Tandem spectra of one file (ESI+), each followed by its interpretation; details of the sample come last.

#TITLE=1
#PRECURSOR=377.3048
1) 55.0547/0.071 [C4H7+]
2) 69.0701/0.105 [C5H9+]
3) 81.0700/0.098 [C6H9+]
4) 83.0854/0.074 [C6H11+]
5) 93.0699/0.085 [C7H9+]
6) 95.0856/0.117 [C7H11+]
7) 97.0644/0.064 [C6H9O+]
8) 107.0859/0.076 [C8H11+]
9) 109.0650/0.105 [C7H9O+]
10) 109.1012/0.065 [C8H13+]
11) 119.0857/0.067 [C9H11+]
12) 121.1012/0.073 [C9H13+]
13) 123.0806/0.156 [C8H11O+]
14) 179.1429/0.649 [C12H19O+]
15) 321.2431/0.091 [C20H33O3+ loss of C4H8]
16) 331.2604/0.109
17) 359.1920/0.077
18) 377.3048/1.000 [C24H41O3+ precursor]
Call: C24H41O3+; most likely C24H40O3 as [M+H]+. No structure assigned. Class: Fatty Acyls. Retention time: 485 s.
Structure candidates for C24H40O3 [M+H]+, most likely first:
CCCCCc1oc(C=CCCCCCCCCC(=O)OCC)c(C)c1C (in silico) 0.16
something else 0.84

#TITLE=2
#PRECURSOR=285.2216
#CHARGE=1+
1) 67.0547/0.086 [C5H7+]
2) 117.0699/0.117 [C9H9+]
3) 129.0701/0.112 [C10H9+]
4) 131.0856/0.121
5) 145.1010/0.126 [C11H13+]
6) 157.1015/0.094 [C12H13+]
7) 159.1166/0.141 [C12H15+]
8) 169.1015/0.080 [C13H13+]
9) 171.1173/0.098 [C13H15+]
10) 173.1325/0.141 [C13H17+]
11) 183.1167/0.103 [C14H15+]
12) 185.1324/0.111 [C14H17+]
13) 187.1484/0.079 [C14H19+ loss of C6H10O]
14) 197.1334/0.087 [C15H17+ loss of C5H12O]
15) 201.1635/0.082 [C15H21+ loss of C5H8O]
16) 211.1480/0.112 [C16H19+ loss of C4H10O]
17) 267.2103/0.442 [C20H27+ loss of H2O]
18) 285.2209/1.000 [C20H29O+ precursor]
Call: A weak lead: FA 20:5, C20H30O2, [M+H-H2O]+. Retention time: 519 s.

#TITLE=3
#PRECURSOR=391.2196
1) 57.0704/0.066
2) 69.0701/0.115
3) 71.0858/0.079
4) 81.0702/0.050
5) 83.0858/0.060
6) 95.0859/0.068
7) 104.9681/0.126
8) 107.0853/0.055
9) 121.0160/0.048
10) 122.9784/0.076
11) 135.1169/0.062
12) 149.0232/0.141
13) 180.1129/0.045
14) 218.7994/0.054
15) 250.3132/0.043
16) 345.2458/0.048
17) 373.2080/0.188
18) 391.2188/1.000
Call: Precursor loses H2O to 373.2080. Small ions: 135.1169 C10H15+, 107.0853 C8H11+, 95.0859 C7H11+, 83.0858 C6H11+, 81.0702 C6H9+, 71.0858 C5H11+, 69.0701 C5H9+, 57.0704 C4H9+. Retention time: 485 s.

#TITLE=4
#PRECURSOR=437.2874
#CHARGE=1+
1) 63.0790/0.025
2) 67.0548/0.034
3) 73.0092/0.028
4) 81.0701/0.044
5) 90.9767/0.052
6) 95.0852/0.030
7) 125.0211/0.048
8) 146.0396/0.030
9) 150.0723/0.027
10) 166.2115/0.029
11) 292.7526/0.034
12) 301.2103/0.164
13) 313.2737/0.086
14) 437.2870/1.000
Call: Small ions: 95.0852 C7H11+, 81.0701 C6H9+, 67.0548 C5H7+. Retention time: 497 s.

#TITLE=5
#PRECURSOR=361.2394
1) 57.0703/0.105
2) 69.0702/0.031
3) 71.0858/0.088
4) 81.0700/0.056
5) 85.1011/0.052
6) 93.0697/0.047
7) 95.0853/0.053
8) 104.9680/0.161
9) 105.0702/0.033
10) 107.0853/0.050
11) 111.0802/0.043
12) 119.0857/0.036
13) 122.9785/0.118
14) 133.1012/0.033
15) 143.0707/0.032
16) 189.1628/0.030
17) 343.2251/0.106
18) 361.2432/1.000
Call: Small ions: 143.0707 C7H11O3+, 119.0857 C9H11+, 111.0802 C7H11O+, 107.0853 C8H11+, 105.0702 C8H9+, 95.0853 C7H11+, 93.0697 C7H9+, 85.1011 C6H13+, 81.0700 C6H9+, 71.0858 C5H11+, 69.0702 C5H9+, 57.0703 C4H9+. Retention time: 489 s.

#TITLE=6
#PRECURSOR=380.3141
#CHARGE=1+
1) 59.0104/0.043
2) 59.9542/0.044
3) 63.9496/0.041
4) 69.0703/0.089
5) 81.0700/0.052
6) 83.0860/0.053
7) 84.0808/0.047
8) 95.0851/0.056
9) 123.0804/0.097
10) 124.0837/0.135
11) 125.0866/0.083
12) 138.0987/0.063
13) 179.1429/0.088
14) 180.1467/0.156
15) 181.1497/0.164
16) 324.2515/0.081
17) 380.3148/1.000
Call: Precursor loses C4H8 to 324.2515. Small ions: 123.0804 C8H11O+, 95.0851 C7H11+, 84.0808 C5H10N+, 83.0860 C6H11+, 81.0700 C6H9+, 69.0703 C5H9+. Often a marker: 84.0808 (lysine or pipecolate immonium); isomers are possible. Retention time: 500 s.

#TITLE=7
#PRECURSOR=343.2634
1) 67.0546/0.127 [C5H7+]
2) 81.0700/0.170 [C6H9+]
3) 93.0700/0.142 [C7H9+]
4) 95.0856/0.145 [C7H11+]
5) 107.0858/0.136 [C8H11+]
6) 117.0702/0.140 [C9H9+]
7) 119.0857/0.161 [C9H11+]
8) 121.1012/0.211 [C9H13+]
9) 131.0858/0.182
10) 133.1013/0.156
11) 135.1169/0.137 [C10H15+]
12) 145.1013/0.189 [C11H13+]
13) 159.1171/0.151 [C12H15+]
14) 161.1326/0.146 [C12H17+]
15) 173.1328/0.158 [C13H17+]
16) 269.2263/0.125 [C20H29+ loss of C3H6O2]
17) 311.2371/0.219 [C22H31O+ loss of CH4O]
18) 343.2631/1.000 [C23H35O2+ precursor]
Call: A weak lead: FA 22:6 methyl ester, C23H34O2, [M+H]+. Retention time: 518 s.

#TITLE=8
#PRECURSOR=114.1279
1) 58.0656/1.000 [C3H8N+ loss of C4H8]
2) 71.0295/0.055
3) 71.0859/0.131 [C5H11+ loss of C2H5N]
4) 72.0811/0.027
5) 72.9374/0.549
6) 86.0603/0.037
7) 90.9477/0.296
8) 108.9584/0.077
9) 114.1277/0.235 [C7H16N+ precursor]
Call: Ion formula probably C7H16N+. Retention time: 516 s.
Structure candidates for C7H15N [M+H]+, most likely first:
N-ethylpiperidine, CCN1CCCCC1 0.20
something else 0.80

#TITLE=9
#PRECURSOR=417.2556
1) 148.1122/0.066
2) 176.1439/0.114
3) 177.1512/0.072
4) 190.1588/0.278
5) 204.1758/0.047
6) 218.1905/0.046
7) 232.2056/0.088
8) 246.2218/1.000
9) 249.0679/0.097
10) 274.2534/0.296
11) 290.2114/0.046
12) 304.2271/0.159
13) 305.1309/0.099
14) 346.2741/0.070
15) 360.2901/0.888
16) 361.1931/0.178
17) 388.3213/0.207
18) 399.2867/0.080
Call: Precursor loses C4H8 to 361.1931. Small ions: 148.1122 C10H14N+. Retention time: 547 s.

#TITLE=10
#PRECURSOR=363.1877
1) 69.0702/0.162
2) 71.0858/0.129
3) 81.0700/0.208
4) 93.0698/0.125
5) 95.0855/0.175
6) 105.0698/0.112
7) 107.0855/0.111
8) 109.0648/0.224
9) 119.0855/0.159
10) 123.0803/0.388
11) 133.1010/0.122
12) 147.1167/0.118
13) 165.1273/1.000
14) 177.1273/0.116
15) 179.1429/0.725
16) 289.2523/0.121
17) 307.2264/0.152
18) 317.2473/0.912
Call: Small ions: 165.1273 C11H17O+, 147.1167 C11H15+, 123.0803 C8H11O+, 119.0855 C9H11+, 109.0648 C7H9O+, 107.0855 C8H11+, 105.0698 C8H9+, 95.0855 C7H11+, 93.0698 C7H9+, 81.0700 C6H9+, 71.0858 C5H11+, 69.0702 C5H9+. Retention time: 483 s.

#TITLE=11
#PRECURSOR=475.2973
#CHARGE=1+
1) 55.9473/0.033
2) 57.0704/0.222 [C4H9+]
3) 81.0340/0.039
4) 251.0466/0.736 [C12H12O4P+]
5) 307.1097/0.725 [C16H20O4P+]
6) 363.1725/1.000 [C20H28O4P+]
7) 419.2347/0.137 [C24H36O4P+ loss of C4H8]
Call: [M+H]+ of C28H43O4P; best candidate, uncertain: bis(2,4-ditert-butylphenyl) hydrogen phosphate, CC(C)(C)c1ccc(OP(=O)(O)Oc2ccc(C(C)(C)C)cc2C(C)(C)C)c(C(C)(C)C)c1. Retention time: 577 s.
Structure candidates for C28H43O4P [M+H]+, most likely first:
bis(2,4-ditert-butylphenyl) hydrogen phosphate, CC(C)(C)c1ccc(OP(=O)(O)Oc2ccc(C(C)(C)C)cc2C(C)(C)C)c(C(C)(C)C)c1 0.59
something else 0.41

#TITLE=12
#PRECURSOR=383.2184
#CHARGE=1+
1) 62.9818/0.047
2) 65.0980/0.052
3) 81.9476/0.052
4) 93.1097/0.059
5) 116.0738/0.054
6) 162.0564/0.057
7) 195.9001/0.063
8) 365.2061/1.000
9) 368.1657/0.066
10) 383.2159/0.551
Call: Ranked ion formulas (unconfirmed): C19H31N2O6+, score 0.54. The first would be C19H30N2O6 as [M+H]+. Retention time: 498 s.

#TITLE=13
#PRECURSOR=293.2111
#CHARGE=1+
1) 67.0546/0.082 [C5H7+]
2) 69.0703/0.064 [C5H9+]
3) 71.0493/0.060 [C4H7O+]
4) 81.0700/0.143 [C6H9+]
5) 93.0700/0.071 [C7H9+]
6) 95.0488/0.056 [C6H7O+]
7) 95.0857/0.210 [C7H11+]
8) 107.0856/0.103 [C8H11+]
9) 109.0647/0.068 [C7H9O+]
10) 109.1012/0.103 [C8H13+]
11) 121.1010/0.133 [C9H13+]
12) 123.0803/0.725 [C8H11O+]
13) 135.1172/0.064 [C10H15+]
14) 137.0962/0.063 [C9H13O+]
15) 151.1119/0.457 [C10H15O+]
16) 181.1012/0.065
17) 275.2002/0.100 [C18H27O2+ loss of H2O]
18) 293.2101/1.000 [C18H29O3+ precursor]
Call: The ion is C18H29O3+. A better scan would help confirm this. Retention time: 482 s.

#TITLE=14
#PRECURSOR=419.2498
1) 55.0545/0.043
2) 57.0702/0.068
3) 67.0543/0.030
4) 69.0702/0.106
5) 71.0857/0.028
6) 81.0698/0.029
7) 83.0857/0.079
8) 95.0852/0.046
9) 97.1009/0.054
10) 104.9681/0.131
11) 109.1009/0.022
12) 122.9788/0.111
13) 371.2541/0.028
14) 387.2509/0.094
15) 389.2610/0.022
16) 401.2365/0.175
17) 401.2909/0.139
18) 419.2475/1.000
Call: Small ions: 109.1009 C8H13+, 97.1009 C7H13+, 95.0852 C7H11+, 83.0857 C6H11+, 81.0698 C6H9+, 71.0857 C5H11+, 69.0702 C5H9+, 67.0543 C5H7+, 57.0702 C4H9+, 55.0545 C4H7+. Retention time: 502 s.

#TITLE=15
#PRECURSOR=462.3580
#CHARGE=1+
1) 75.8755/0.044
2) 98.8786/0.044
3) 126.0219/0.143
4) 155.0717/0.052
5) 176.1432/0.116 [C12H18N+]
6) 199.1474/0.042 [C15H19+]
7) 204.1740/0.124 [C14H22N+]
8) 204.9218/0.043
9) 209.1327/0.063 [C16H17+]
10) 250.2567/0.039
11) 290.2123/0.043 [C18H28NO2+]
12) 318.2426/0.151 [C20H32NO2+]
13) 319.2436/0.098
14) 337.2494/0.090
15) 347.2823/0.096 [C22H37NO2+•]
16) 348.2912/0.070
17) 416.3526/0.082 [C27H46NO2+ loss of CH2O2]
18) 462.3600/1.000 [C28H48NO4+ precursor]
Call: Ion formula probably C28H48NO4+. Retention time: 489 s.

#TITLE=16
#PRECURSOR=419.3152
1) 57.0704/0.522 [C4H9+]
2) 69.0703/0.194 [C5H9+]
3) 71.0858/1.000 [C5H11+]
4) 77.0691/0.139
5) 85.1013/0.539 [C6H13+]
6) 98.9067/0.157
7) 104.9682/0.162
8) 122.9784/0.207
9) 149.0232/0.631 [C8H5O3+]
10) 201.0427/0.156
11) 345.7695/0.181
12) 401.2361/0.410
Call: C26H43O4+; most likely C26H42O4 as [M+H]+. No structure assigned. Class: Benzene and substituted derivatives. Retention time: 562 s.
Structure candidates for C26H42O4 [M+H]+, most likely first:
Diisononyl phthalate, CC(C)CCCCCCOC(=O)c1ccccc1C(=O)OCCCCCCC(C)C 0.30
Bis(3,5,5-trimethylhexyl) phthalate, CC(CCOC(=O)c1ccccc1C(=O)OCCC(C)CC(C)(C)C)CC(C)(C)C 0.08
Maxacalcitol, C=C1C(=CC=C2CCCC3(C)C2CCC3C(C)OCCC(C)(C)O)CC(O)CC1O 0.06
bis(2,4-dimethylheptyl) benzene-1,2-dicarboxylate, CCCC(C)CC(C)COC(=O)c1ccccc1C(=O)OCC(C)CC(C)CCC 0.04
CC(C)CCCCCCCOC(=O)c1ccccc1C(=O)OCCCCCC(C)C 0.03
something else 0.49

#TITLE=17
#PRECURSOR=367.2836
1) 69.0700/0.122 [C5H9+]
2) 71.0858/0.133 [C5H11+]
3) 81.0700/0.179 [C6H9+]
4) 83.0859/0.116 [C6H11+]
5) 95.0855/0.146 [C7H11+]
6) 107.0852/0.099 [C8H11+]
7) 109.1010/0.110 [C8H13+]
8) 133.1006/0.125
9) 153.1268/0.100 [C10H17O+]
10) 179.1428/0.336 [C12H19O+]
11) 251.2003/0.148 [C16H27O2+]
12) 293.2105/0.172 [C18H29O3+ loss of C4H10O]
13) 293.2853/0.124
14) 303.2671/0.147
15) 321.2422/0.173 [C20H33O3+ loss of C2H6O]
16) 331.2645/0.391
17) 349.2738/1.000 [C22H37O3+ loss of H2O]
18) 367.2819/0.460 [C22H39O4+ precursor]
Call: C22H39O4+; most likely C22H38O4 as [M+H]+. No structure assigned. Retention time: 486 s.

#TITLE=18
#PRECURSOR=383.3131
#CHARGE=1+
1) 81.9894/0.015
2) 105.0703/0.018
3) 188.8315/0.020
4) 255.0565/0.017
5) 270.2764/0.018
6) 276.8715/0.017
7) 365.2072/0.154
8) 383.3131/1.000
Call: The ion is C21H44NaO4+. Another ion of the same compound would help confirm this. Retention time: 503 s.

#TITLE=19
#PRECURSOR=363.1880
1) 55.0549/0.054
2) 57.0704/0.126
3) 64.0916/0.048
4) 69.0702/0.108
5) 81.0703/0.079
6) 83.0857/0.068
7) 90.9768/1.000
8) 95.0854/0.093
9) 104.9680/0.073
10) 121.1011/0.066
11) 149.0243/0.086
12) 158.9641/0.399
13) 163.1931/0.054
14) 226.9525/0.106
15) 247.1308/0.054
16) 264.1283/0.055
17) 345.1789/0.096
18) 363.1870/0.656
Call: Small ions: 121.1011 C9H13+, 95.0854 C7H11+, 83.0857 C6H11+, 81.0703 C6H9+, 69.0702 C5H9+, 57.0704 C4H9+. Retention time: 520 s.

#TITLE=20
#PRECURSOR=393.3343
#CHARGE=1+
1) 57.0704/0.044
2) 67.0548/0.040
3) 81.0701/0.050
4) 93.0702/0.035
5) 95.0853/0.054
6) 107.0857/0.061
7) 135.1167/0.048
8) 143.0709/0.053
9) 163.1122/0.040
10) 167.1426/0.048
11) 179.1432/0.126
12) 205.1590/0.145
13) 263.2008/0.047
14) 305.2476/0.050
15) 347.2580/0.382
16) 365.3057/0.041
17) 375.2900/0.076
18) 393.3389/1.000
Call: Small ions: 167.1426 C11H19O+, 163.1122 C11H15O+, 135.1167 C10H15+, 107.0857 C8H11+, 95.0853 C7H11+, 93.0702 C7H9+, 81.0701 C6H9+, 57.0704 C4H9+. Retention time: 531 s.

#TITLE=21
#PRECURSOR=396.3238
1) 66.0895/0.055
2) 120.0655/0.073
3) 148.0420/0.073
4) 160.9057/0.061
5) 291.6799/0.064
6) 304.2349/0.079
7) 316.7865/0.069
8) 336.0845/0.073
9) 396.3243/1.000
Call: The ion is C25H43NNaO+. Another ion of the same compound would help confirm this. Retention time: 512 s.

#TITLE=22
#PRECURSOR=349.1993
1) 69.0703/0.064 [C5H9+]
2) 81.0700/0.074 [C6H9+]
3) 83.0857/0.038
4) 93.0700/0.052 [C7H9+]
5) 95.0855/0.083 [C7H11+]
6) 107.0856/0.046 [C8H11+]
7) 109.0648/0.075 [C7H9O+]
8) 109.1013/0.048 [C8H13+]
9) 119.0854/0.045 [C9H11+]
10) 121.1012/0.058 [C9H13+]
11) 123.0805/0.445 [C8H11O+]
12) 137.0964/0.044 [C9H13O+]
13) 149.1327/0.050 [C11H17+]
14) 151.1118/0.067 [C10H15O+]
15) 179.1431/1.000 [C12H19O+]
16) 293.2112/0.291
17) 331.2633/0.090
18) 349.2003/0.107 [C18H30NaO5+ precursor]
Call: C18H30NaO5+; most likely C18H30O5 as [M+Na]+. No structure assigned. Retention time: 537 s.

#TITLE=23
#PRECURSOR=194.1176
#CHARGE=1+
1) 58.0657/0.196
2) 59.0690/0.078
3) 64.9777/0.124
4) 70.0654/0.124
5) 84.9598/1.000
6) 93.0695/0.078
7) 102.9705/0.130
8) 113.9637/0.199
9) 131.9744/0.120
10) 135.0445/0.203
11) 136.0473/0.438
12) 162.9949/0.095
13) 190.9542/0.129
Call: C11H16NO2+; most likely C11H15NO2 as [M+H]+. No structure assigned. Some main peaks are unassigned, so the spectrum may be mixed. Retention time: 736 s.

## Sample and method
Source given for the study: environmental samples
Acquired on: Q Exactive
Sample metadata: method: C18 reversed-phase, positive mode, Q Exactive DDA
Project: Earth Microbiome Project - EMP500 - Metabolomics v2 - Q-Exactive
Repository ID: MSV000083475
